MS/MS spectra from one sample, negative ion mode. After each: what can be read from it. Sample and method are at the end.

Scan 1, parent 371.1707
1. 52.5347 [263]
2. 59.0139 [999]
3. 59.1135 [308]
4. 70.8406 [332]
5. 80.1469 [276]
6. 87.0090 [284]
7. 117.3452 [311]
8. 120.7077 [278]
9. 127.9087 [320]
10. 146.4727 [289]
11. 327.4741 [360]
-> Ion formula C18H27O8-; adduct and structure open. Much of the strong signal is not assigned to this ion. The spectrum may be mixed. Retention time: 7.5 min. Collision energy 30.

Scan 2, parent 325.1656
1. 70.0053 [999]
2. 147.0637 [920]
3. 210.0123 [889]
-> Best ion formula, uncertain: C17H25O6-. This scan alone may not settle the call. The spectrum may be mixed. Retention time: 7.5 min. Collision energy 30.

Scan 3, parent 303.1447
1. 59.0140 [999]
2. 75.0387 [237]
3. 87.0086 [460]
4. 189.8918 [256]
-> Best ion formula, uncertain: C14H23O7-. The spectrum may be mixed. Retention time: 7.6 min. Collision energy 30.

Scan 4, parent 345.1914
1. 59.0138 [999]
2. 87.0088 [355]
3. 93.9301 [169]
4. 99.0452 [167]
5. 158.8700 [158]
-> Best ion formula, uncertain: C17H29O7-. The spectrum may be mixed. Retention time: 7.6 min. Collision energy 30.

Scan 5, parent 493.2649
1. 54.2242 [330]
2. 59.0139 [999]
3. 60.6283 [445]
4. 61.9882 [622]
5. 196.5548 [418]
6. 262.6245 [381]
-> Best ion formula, uncertain: C23H41O11-. This scan alone may not settle the call. Much of the strong signal is not assigned to this ion. The spectrum may be mixed. Retention time: 7.6 min. Collision energy 30.

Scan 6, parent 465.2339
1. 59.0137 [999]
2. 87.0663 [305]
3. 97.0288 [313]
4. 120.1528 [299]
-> Best ion formula, uncertain: C21H37O11-. The spectrum may be mixed. Retention time: 7.6 min. Collision energy 30.

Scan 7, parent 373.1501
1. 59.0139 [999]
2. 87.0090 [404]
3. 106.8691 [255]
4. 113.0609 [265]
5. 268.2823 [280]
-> Best ion formula, uncertain: C17H25O9-. The spectrum may be mixed. Retention time: 7.6 min. Collision energy 30.

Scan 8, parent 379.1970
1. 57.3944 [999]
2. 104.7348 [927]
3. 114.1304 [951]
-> Best ion formula, uncertain: C17H31O9-. This scan alone may not settle the call. Much of the strong signal is not assigned to this ion. The spectrum may be mixed. Retention time: 7.6 min. Collision energy 30.

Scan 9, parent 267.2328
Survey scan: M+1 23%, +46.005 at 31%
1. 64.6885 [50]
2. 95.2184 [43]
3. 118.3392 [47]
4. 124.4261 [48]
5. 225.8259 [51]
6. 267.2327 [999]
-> Ion formula C17H31O2-; adduct and structure open. This scan alone may not settle the call. Retention time: 7.6 min. Collision energy 30.

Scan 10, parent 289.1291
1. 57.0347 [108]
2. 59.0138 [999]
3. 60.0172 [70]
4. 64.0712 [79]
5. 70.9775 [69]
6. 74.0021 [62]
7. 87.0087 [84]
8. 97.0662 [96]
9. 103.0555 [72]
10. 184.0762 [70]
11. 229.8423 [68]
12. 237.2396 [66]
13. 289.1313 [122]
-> Best ion formula, uncertain: C13H21O7-. The spectrum may be mixed. Retention time: 7.6 min. Collision energy 30.

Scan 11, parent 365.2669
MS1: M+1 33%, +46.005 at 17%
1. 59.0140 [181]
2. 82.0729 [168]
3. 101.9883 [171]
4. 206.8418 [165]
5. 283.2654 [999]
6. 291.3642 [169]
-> Best ion formula, uncertain: C20H38NaO4-. Another ion of the same compound would help confirm this. Retention time: 7.6 min. Collision energy 30.

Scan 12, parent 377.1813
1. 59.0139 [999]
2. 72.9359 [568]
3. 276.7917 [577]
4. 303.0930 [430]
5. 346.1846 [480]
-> Best ion formula, uncertain: C17H29O9-. Much of the strong signal is not assigned to this ion. The spectrum may be mixed. Retention time: 7.6 min. Collision energy 30.

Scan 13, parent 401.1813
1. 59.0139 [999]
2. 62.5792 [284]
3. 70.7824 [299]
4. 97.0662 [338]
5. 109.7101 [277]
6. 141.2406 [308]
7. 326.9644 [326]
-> Best ion formula, uncertain: C19H29O9-. Much of the strong signal is not assigned to this ion. The spectrum may be mixed. Retention time: 7.6 min. Collision energy 30.

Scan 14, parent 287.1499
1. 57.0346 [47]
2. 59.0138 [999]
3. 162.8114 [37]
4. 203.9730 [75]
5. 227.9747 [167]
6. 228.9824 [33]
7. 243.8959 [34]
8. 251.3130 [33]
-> Best ion formula, uncertain: C14H23O6-. The spectrum may be mixed. Retention time: 7.6 min. Collision energy 30.

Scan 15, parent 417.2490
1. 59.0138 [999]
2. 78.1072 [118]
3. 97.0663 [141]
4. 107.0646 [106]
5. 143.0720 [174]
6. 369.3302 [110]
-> Ion formula C21H37O8-; adduct and structure open. This scan alone may not settle the call. The spectrum may be mixed. Retention time: 7.6 min. Collision energy 30.

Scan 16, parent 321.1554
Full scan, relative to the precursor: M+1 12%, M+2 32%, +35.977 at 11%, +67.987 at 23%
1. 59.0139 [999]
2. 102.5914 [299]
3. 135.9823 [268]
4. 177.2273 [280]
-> Best ion formula, uncertain: C14H25O8-. Retention time: 7.6 min. Collision energy 30.

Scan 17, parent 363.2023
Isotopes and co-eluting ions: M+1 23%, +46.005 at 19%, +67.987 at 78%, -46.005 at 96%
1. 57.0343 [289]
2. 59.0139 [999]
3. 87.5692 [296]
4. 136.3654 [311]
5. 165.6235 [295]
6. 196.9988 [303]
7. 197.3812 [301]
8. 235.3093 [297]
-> Best ion formula, uncertain: C17H31O8-. Much of the strong signal is not assigned to this ion. Retention time: 7.6 min. Collision energy 30.

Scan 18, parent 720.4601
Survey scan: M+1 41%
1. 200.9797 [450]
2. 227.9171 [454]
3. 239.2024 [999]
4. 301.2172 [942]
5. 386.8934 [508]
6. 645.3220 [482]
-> Best ion formula, uncertain: C40H67NO8P-. Retention time: 7.6 min. Collision energy 30.

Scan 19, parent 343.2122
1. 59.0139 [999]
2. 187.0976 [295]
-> Ion formula C18H31O6-; adduct and structure open. This scan alone may not settle the call. The spectrum may be mixed. Retention time: 7.6 min. Collision energy 30.

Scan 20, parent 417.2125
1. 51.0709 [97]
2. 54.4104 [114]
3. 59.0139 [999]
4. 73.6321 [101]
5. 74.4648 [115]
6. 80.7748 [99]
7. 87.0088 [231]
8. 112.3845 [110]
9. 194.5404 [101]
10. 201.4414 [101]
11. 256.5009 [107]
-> Ion formula C20H33O9-; adduct and structure open. The spectrum may be mixed. Retention time: 7.6 min. Collision energy 30.

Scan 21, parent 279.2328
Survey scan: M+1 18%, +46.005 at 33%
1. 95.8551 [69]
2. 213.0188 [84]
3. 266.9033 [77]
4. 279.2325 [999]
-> Best ion formula, uncertain: C18H31O2-. Another ion of the same compound would help confirm this. Retention time: 7.6 min. Collision energy 30.

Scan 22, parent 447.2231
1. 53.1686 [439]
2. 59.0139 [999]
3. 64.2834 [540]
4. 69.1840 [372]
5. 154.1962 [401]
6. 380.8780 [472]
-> Best ion formula, uncertain: C21H35O10-. Much of the strong signal is not assigned to this ion. The spectrum may be mixed. Retention time: 7.6 min. Collision energy 30.

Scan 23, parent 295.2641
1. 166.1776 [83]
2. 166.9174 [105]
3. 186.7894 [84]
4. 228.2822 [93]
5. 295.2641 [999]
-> Best ion formula, uncertain: C19H35O2-. The spectrum may be mixed. Retention time: 7.6 min. Collision energy 30.

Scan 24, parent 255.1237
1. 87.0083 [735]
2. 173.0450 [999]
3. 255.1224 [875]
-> Best ion formula, uncertain: C13H19O5-. The spectrum may be mixed. Retention time: 7.6 min. Collision energy 30.

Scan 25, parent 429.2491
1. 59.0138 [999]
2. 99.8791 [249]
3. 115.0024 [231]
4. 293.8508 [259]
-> Best ion formula, uncertain: C22H37O8-. The spectrum may be mixed. Retention time: 7.6 min. Collision energy 30.

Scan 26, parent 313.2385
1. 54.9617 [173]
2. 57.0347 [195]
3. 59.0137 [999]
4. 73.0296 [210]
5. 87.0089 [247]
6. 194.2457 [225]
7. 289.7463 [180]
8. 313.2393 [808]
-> Ion formula C18H33O4-; adduct and structure open. This scan alone may not settle the call. The spectrum may be mixed. Retention time: 7.6 min. Collision energy 30.

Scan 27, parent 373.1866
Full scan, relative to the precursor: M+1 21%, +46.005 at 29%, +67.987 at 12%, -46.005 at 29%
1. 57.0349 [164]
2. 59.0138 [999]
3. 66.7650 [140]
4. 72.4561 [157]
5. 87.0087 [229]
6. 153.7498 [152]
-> Ion formula C18H29O8-; adduct and structure open. Retention time: 7.6 min. Collision energy 30.

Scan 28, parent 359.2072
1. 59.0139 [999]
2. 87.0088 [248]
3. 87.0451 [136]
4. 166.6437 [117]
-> Ion formula C18H31O7-; adduct and structure open. The spectrum may be mixed. Retention time: 7.6 min. Collision energy 30.

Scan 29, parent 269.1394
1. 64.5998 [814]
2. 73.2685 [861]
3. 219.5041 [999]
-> Ion formula C14H21O5-; adduct and structure open. This scan alone may not settle the call. The spectrum may be mixed. Retention time: 7.6 min. Collision energy 30.

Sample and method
Sample origin: Caenorhabditis elegans
Mass spectrometer: Thermo Orbitrap ID-X Tribrid
Time: day 1 adult
Material: whole worms (day 1 adults)
Medium: NGM plates with OP50, 51 mM NaCl
Method: negative mode lipidomics, C18
Genotype: osm-8(dr170) mutant
Sample: sample source: C.Elegans tissue
Project: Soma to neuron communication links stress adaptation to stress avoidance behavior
